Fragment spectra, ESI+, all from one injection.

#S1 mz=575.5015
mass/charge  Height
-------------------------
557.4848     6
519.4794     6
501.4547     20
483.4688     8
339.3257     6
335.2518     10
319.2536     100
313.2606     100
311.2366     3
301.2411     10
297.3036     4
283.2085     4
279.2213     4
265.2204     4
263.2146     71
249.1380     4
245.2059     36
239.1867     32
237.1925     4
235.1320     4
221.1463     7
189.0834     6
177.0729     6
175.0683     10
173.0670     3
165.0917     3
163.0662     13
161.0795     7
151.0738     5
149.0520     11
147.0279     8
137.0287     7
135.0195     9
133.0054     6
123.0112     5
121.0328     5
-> Ion formula C37H67O4+; adduct and structure open. This scan alone may not settle the call. Some main peaks are unassigned, so the spectrum may be mixed. Observed at 22.2 min.

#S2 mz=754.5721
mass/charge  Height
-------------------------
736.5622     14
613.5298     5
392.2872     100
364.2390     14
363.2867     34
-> Ion formula C43H81NO7P+; adduct and structure open. Observed at 22.2 min.

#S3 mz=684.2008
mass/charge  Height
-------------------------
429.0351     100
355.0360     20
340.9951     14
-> Reads as siloxane background ion. This scan alone may not settle the call. Observed at 21.5 min.

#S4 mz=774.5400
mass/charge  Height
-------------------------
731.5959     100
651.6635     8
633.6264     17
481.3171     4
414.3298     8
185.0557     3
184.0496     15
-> Best ion formula, uncertain: C43H78NNaO7P+. Another ion of the same compound would help confirm this. Some main peaks are unassigned, so the spectrum may be mixed. Observed at 21.7 min.

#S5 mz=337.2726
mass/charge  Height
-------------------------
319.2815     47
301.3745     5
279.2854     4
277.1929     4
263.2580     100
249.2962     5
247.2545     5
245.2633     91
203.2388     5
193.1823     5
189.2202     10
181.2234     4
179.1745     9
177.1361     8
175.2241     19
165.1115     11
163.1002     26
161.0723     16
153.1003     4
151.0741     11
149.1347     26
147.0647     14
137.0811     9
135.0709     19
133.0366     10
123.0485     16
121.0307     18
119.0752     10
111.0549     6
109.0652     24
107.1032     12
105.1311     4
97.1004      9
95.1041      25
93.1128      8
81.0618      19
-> Best ion formula, uncertain: C21H37O3+. Some main peaks are unassigned, so the spectrum may be mixed. Observed at 22.3 min.

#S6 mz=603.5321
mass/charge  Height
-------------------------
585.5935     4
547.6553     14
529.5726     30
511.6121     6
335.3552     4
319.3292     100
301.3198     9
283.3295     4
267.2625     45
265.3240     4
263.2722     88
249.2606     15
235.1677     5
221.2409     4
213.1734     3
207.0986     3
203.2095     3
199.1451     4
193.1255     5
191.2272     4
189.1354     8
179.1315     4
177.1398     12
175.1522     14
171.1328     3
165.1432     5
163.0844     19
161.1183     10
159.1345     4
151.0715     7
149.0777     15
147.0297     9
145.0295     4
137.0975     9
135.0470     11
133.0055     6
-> Best ion formula, uncertain: C39H71O4+. Observed at 21.0 min.

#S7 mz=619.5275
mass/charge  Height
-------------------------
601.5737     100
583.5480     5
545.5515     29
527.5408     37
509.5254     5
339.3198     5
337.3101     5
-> Best ion formula, uncertain: C39H71O5+. This scan alone may not settle the call. Some main peaks are unassigned, so the spectrum may be mixed. Observed at 22.3 min.

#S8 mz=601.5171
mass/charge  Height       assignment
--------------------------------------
601.5190     100          C39H69O4+ (precursor)
583.5089     2            C39H67O3+
546.4959     3
545.4932     15           C36H65O3+
528.4857     2
527.4824     10           C36H63O2+
509.4706     3            C36H61O+
339.2892     2            C21H39O3+
265.2525     8            C18H33O+
264.2403     2
263.2371     14           C18H31O+
247.2421     4            C18H31+
245.2266     5            C18H29+
189.1640     2            C14H21+
177.1638     2            C13H21+
175.1481     4            C13H19+
165.1638     3            C12H21+
163.1482     5            C12H19+
161.1325     3            C12H17+
151.1481     4            C11H19+
149.1325     7            C11H17+
147.1170     3            C11H15+
139.1117     2            C9H15O+
137.1326     6            C10H17+
135.1169     11           C10H15+
133.1012     4            C10H13+
123.1168     10           C9H15+
121.1012     11           C9H13+
119.0855     2            C9H11+
111.1167     3            C8H15+
111.0803     2            C7H11O+
109.1011     16           C8H13+
107.0854     5            C8H11+
97.1010      7            C7H13+
95.0853      21           C7H11+
93.0696      5            C7H9+
-> Best ion formula, uncertain: C39H69O4+. Observed at 22.2 min.

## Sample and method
Source: Homo sapiens
MS platform: LTQ Velos ETD
Sample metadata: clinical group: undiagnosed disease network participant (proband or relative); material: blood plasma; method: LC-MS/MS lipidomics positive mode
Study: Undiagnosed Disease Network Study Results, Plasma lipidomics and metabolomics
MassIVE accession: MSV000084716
